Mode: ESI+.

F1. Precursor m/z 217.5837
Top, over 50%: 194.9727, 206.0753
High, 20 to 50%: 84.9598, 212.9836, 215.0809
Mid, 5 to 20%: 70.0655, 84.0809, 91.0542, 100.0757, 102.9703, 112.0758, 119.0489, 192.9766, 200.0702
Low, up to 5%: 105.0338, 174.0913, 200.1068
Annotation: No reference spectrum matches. No formula scored well. Retention 3.5 min.

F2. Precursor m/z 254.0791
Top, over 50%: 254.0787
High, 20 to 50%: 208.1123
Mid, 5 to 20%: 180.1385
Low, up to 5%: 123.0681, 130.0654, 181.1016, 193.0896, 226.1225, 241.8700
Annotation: Ion formula C13H13NNaO3+; adduct and structure open. This ion alone may not settle the call. Retention 2.8 min.

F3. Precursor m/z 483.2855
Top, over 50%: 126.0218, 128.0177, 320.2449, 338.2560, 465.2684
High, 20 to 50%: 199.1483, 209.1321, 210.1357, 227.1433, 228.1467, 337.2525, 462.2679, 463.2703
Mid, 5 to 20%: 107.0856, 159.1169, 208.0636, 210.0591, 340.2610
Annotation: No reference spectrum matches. No formula scored well. Low-mass fragments fit 159.1169 C12H15+, 107.0856 C8H11+. Retention 3.6 min.

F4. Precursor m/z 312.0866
Top, over 50%: 266.0811 [C16H12NO3+ (loss of CH2O2)]
High, 20 to 50%: 271.1206, 284.0919 [C16H14NO4+ (loss of CO)], 312.0876 [C17H14NO5+ (precursor)]
Mid, 5 to 20%: 58.9294, 80.9721, 123.9352, 176.0732, 183.1262, 220.0752 [C15H10NO+ (loss of C2H4O4)], 239.0713
Annotation: Likely formula C17H13NO5 ([M+H]+, ion C17H14NO5+). Retention 2.9 min.
Candidates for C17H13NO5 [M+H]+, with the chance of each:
  0.08 2-(3,5-dimethoxyphenyl)isoquinoline-1,3,4-trione, COc1cc(OC)cc(N2C(=O)C(=O)c3ccccc3C2=O)c1
  0.03 Phthalyltyrosine, O=C(O)C(Cc1ccc(O)cc1)N1C(=O)c2ccccc2C1=O
  0.89 not listed

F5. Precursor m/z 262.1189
Top, over 50%: 188.0705 [C11H10NO2+ (loss of C2H6N2O)]
High, 20 to 50%: 132.0808 [C9H10N+ (loss of C4H6N2O3)], 205.0971 [C11H13N2O2+ (loss of C2H3NO)]
Mid, 5 to 20%: 85.0398 [C3H5N2O+ (loss of C10H11NO2)], 130.0652 [C9H8N+ (loss of C4H8N2O3)], 146.0599 [C9H8NO+ (loss of C4H8N2O2)], 159.0919 [C10H11N2+ (loss of C3H5NO3)], 170.0606 [C11H8NO+ (loss of C2H8N2O2)], 187.0862 [C11H11N2O+ (loss of C2H5NO2)], 216.1132 [C12H14N3O+ (loss of CH2O2)], 220.9819, 244.1082 [C13H14N3O2+ (loss of H2O)], 262.1191 [C13H16N3O3+ (precursor)]
Low, up to 5%: 144.0806 [C10H10N+ (loss of C3H6N2O3)], 190.0499 [C10H8NO3+ (loss of C3H8N2)], 227.1065
Annotation: [M+H]+ of C13H15N3O3; a weak lead is Glycyl-tryptophan, NCC(=O)NC(Cc1c[nH]c2ccccc12)C(=O)O or something close to it. Class: Carboxylic acids and derivatives. Retention 3.5 min.
Candidates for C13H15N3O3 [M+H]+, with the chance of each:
  0.67 Glycyl-tryptophan, NCC(=O)NC(Cc1c[nH]c2ccccc12)C(=O)O
  0.33 not listed

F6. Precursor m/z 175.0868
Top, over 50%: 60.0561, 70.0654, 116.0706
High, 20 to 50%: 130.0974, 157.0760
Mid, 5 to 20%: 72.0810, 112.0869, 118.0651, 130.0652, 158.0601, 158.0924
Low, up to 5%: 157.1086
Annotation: Ion formula probably C10H11N2O+. A better scan would help confirm this. Retention 3.3 min.

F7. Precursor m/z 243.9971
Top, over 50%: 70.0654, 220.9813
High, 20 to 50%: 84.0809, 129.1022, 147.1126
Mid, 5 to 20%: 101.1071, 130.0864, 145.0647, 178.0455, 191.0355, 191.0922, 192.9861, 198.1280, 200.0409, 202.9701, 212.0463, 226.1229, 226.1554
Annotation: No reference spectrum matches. No formula scored well. Retention 3.4 min.

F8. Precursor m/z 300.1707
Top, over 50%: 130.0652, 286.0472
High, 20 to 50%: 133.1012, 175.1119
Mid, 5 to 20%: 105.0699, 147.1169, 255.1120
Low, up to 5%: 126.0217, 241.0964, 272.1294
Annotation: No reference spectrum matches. No formula scored well. Low-mass fragments fit 147.1169 C11H15+, 133.1012 C10H13+, 130.0652 C9H8N+, 105.0699 C8H9+. Often a marker: 130.0652 (indole methylene); isomers are possible. Retention 3.6 min.

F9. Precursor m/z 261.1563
Top, over 50%: 84.0808 [C5H10N+ (loss of C5H11N3O4)], 129.1022 [C6H13N2O+ (loss of C4H8N2O3)], 130.0863 [C6H12NO2+ (loss of C4H9N3O2)], 147.1128 [C6H15N2O2+ (loss of C4H6N2O2)], 261.1553 [C10H21N4O4+ (precursor)]
High, 20 to 50%: 86.0965 [C5H12N+ (loss of C5H9N3O4)], 120.0807 [C8H10N+ (loss of C2H11N3O4)]
Mid, 5 to 20%: 70.0654 [C4H8N+ (loss of C6H13N3O4)], 87.0553 [C3H7N2O+ (loss of C7H14N2O3)], 101.1074 [C5H13N2+ (loss of C5H8N2O4)], 115.0504 [C4H7N2O2+ (loss of C6H14N2O2)], 148.1163, 186.1234 [C8H16N3O2+ (loss of C2H5NO2)], 198.1677, 204.1349 [C8H18N3O3+ (loss of C2H3NO)], 209.0922, 226.1187 [C10H16N3O3+ (loss of H2O + NH3)], 244.1289 [C10H18N3O4+ (loss of NH3)]
Annotation: [M+H]+ of C10H20N4O4; a weak lead is glycylglycyllysine, NCCCCC(NC(=O)CNC(=O)CN)C(=O)O or something close to it. Retention 3.2 min.
Candidates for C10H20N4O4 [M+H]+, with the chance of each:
  0.54 glycylglycyllysine, NCCCCC(NC(=O)CNC(=O)CN)C(=O)O
  0.12 Asparaginyl-Lysine, NCCCCC(NC(=O)C(N)CC(N)=O)C(=O)O
  0.34 not listed

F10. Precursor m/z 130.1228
Top, over 50%: 60.0449 [C2H6NO+ (loss of C5H10)], 130.1227 [C7H16NO+ (precursor)]
High, 20 to 50%: 84.0445, 84.0810 [C5H10N+ (loss of C2H6O)]
Mid, 5 to 20%: 70.0655 [C4H8N+ (loss of C3H8O)], 71.0859 [C5H11+ (loss of C2H5NO)], 71.9296, 87.0040, 89.9399, 107.9504, 125.9613
Low, up to 5%: 56.0500 [C3H6N+ (loss of C4H10O)], 71.0495 [C4H7O+ (loss of C3H9N)], 74.0969 [C4H12N+ (loss of C3H4O)], 88.0757 [C4H10NO+ (loss of C3H6)], 88.1122 [C5H14N+ (loss of C2H2O)], 90.9479, 103.0543
Annotation: Likely formula C7H15NO ([M+H]+, ion C7H16NO+). A better scan would help confirm this. Retention 2.8 min.
Candidates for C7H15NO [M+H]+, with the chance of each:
  0.19 N-pentylacetamide, CCCCCNC(C)=O
  0.81 not listed

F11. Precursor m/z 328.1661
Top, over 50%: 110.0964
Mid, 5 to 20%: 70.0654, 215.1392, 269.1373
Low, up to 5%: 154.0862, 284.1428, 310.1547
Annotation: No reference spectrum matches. Tentative formulas, best first: C18H22N3O3+ (score 0.83, explains 79%). The first would be C18H21N3O3 as [M+H]+. If C18H22N3O3+: fragments: 310.1547 C18H20N3O2+, 154.0862 C8H12NO2+, 110.0964 C7H12N+, 70.0654 C4H8N+. Retention 3.3 min.

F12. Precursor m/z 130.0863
Top, over 50%: 84.0809 [C5H10N+ (loss of CH2O2)]
High, 20 to 50%: 130.0862 [C6H12NO2+ (precursor)]
Mid, 5 to 20%: 84.0445 [C4H6NO+ (loss of C2H6O)]
Low, up to 5%: 102.0219, 107.0008
Annotation: [M+H]+ of C6H11NO2; best candidate, uncertain: Pipecolic acid, O=C(O)C1CCCCN1. Class: Carboxylic acids and derivatives. Retention 3.3 min.
Candidates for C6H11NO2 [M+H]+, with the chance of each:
  0.61 Pipecolic acid, O=C(O)C1CCCCN1
  0.39 not listed

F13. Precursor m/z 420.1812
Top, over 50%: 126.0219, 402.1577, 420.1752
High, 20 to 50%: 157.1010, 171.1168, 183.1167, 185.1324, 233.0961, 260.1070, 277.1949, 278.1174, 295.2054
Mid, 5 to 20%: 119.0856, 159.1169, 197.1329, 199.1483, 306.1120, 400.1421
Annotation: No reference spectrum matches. No formula scored well. Low-mass fragments fit 171.1168 C13H15+, 159.1169 C12H15+, 157.1010 C12H13+, 119.0856 C9H11+. Retention 3.6 min.

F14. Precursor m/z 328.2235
Top, over 50%: 110.0964 [C7H12N+]
High, 20 to 50%: 70.0654 [C4H8N+], 215.1391 [C10H19N2O3+ (loss of C6H11NO)]
Mid, 5 to 20%: 86.0964 [C5H12N+], 183.1491 [C10H19N2O+ (loss of C6H11NO3)], 269.1370, 284.1424
Low, up to 5%: 154.0864 [C8H12NO2+ (loss of C8H18N2O2)], 211.1445 [C11H19N2O2+ (loss of C5H11NO2)], 310.1538, 328.2225 [C16H30N3O4+ (precursor)]
Annotation: Likely formula C16H29N3O4 ([M+H]+, ion C16H30N3O4+). Retention 3.4 min.
Candidates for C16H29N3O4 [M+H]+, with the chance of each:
  0.28 Ile-Pro-Val, CCC(C)C(N)C(=O)N1CCCC1C(=O)NC(C(=O)O)C(C)C
  0.08 Leu-Pro-Val, CC(C)CC(N)C(=O)N1CCCC1C(=O)NC(C(=O)O)C(C)C
  0.08 CCC(C)C(NC(=O)C1CCCN1C(=O)C(N)C(C)C)C(=O)O
  0.03 COC(=O)C(C)(C)NC(=O)C1CCCN1C(=O)C(N)CC(C)C (in silico)
  0.53 not listed

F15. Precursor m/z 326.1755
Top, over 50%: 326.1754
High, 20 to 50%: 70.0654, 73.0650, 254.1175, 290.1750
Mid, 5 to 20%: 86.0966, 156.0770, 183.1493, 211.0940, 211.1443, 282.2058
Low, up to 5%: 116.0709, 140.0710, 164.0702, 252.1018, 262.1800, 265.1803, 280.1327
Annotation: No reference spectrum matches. Tentative formulas, best first: C20H24NO3+ (score 0.59, explains 61%). If C20H24NO3+: peaks explained: 280.1327 C18H18NO2+, 254.1175 C16H16NO2+, 252.1018 C16H14NO2+, 164.0702 C9H10NO2+, 140.0710 C7H10NO2+, 116.0709 C5H10NO2+, 86.0966 C5H12N+, 73.0650 C4H9O+, 70.0654 C4H8N+. Neutral losses: C2H6O to 280.1327. Retention 3.2 min.

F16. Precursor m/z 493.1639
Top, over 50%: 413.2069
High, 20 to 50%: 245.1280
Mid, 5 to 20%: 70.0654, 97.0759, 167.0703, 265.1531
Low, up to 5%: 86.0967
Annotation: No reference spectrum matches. Tentative formulas, best first: C23H29N2O8S+ (score 0.46, explains 80%). Neutral losses: SO3 to 413.2069. Low-mass fragments fit 167.0703 C9H11O3+, 97.0759 C5H9N2+, 70.0654 C4H8N+. Retention 3.5 min.

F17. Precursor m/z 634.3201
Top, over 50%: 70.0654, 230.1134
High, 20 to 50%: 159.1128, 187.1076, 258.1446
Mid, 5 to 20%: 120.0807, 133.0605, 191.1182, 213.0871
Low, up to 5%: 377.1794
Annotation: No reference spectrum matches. No formula scored well. Low-mass fragments fit 159.1128 C7H15N2O2+, 120.0807 C8H10N+, 70.0654 C4H8N+. Often a marker: 120.0807 (phenylalanine immonium), 70.0654 (proline immonium); isomers are possible. Retention 3.3 min.

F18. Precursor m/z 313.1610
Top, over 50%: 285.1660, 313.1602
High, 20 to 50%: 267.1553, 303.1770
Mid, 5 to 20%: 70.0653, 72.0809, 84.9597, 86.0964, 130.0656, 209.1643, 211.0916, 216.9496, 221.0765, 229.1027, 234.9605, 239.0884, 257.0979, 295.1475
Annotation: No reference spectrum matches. No formula scored well. Neutral losses: CO to 285.1660, CH2O2 to 267.1553, C4H8 to 257.0979. Low-mass fragments fit 86.0964 C5H12N+, 72.0809 C4H10N+, 70.0653 C4H8N+. Often a marker: 86.0964 (leucine or isoleucine immonium), 70.0653 (proline immonium); isomers are possible. Retention 3.5 min.

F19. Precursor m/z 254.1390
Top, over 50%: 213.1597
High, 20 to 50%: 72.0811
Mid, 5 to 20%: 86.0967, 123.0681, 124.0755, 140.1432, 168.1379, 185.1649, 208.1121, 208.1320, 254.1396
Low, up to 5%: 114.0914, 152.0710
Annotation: Ion formula C13H20NO4+; adduct and structure open. A better scan would help confirm this. Retention 3.0 min.

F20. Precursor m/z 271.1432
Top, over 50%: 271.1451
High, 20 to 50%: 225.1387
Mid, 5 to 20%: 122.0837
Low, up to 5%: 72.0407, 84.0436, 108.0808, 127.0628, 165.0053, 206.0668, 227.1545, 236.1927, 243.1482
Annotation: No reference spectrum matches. No formula scored well. Neutral losses: CO to 243.1482, CH2O2 to 225.1387. Low-mass fragments fit 108.0808 C7H10N+. Retention 2.9 min.

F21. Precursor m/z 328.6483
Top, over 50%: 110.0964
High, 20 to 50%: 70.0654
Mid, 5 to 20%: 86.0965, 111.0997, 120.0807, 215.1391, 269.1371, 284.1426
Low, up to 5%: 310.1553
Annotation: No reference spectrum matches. No formula scored well. Low-mass fragments fit 120.0807 C8H10N+, 110.0964 C7H12N+, 86.0965 C5H12N+, 70.0654 C4H8N+. Often a marker: 70.0654 (proline immonium); isomers are possible. Retention 3.4 min.

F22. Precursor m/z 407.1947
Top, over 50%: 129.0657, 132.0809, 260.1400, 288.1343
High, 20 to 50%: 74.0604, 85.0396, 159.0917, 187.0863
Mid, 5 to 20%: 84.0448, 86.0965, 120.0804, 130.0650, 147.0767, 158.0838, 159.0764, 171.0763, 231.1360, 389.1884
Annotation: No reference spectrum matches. No formula scored well. Low-mass fragments fit 171.0763 C7H11N2O3+, 159.0917 C10H11N2+, 159.0764 C6H11N2O3+, 147.0767 C5H11N2O3+, 132.0809 C9H10N+, 130.0650 C9H8N+, 129.0657 C5H9N2O2+, 120.0804 C8H10N+, 86.0965 C5H12N+, 85.0396 C3H5N2O+, 84.0448 C4H6NO+, 74.0604 C3H8NO+. Often a marker: 159.0917 (tryptophan immonium), 130.0650 (indole methylene); isomers are possible. Retention 3.2 min.

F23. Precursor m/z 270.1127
Top, over 50%: 164.0706 [C9H10NO2+ (loss of C7H6O)], 252.1012 [C16H14NO2+ (loss of H2O)], 270.1117 [C16H16NO3+ (precursor)]
High, 20 to 50%: 242.1175 [C15H16NO2+ (loss of CO)], 259.9641
Mid, 5 to 20%: 72.0810 [C4H10N+ (loss of C12H6O3)], 86.0963, 91.0540 [C7H7+ (loss of C9H9NO3)], 110.0711, 137.0594 [C8H9O2+ (loss of C8H7NO)], 152.0701 [C8H10NO2+ (loss of C8H6O)], 156.0762, 225.0897, 241.9538
Low, up to 5%: 70.0654 [C4H8N+], 130.0643 [C9H8N+ (loss of C7H8O3)], 207.0792, 249.9775
Annotation: Ion formula probably C16H16NO3+. Retention 3.4 min.

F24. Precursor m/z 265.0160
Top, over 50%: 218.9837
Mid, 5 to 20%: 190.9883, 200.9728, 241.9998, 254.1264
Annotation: Reads as metal adduct ion. Retention 3.5 min.

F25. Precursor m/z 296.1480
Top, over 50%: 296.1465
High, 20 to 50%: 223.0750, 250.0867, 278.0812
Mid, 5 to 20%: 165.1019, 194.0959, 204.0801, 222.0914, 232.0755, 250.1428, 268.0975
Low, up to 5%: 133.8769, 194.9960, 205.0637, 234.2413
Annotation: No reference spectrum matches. No formula scored well. Neutral losses: CH2O2 to 250.1428. Low-mass fragments fit 165.1019 C9H13N2O+. Retention 2.8 min.

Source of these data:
Source given for the study: environmental samples
Acquired on: Q Exactive
Method: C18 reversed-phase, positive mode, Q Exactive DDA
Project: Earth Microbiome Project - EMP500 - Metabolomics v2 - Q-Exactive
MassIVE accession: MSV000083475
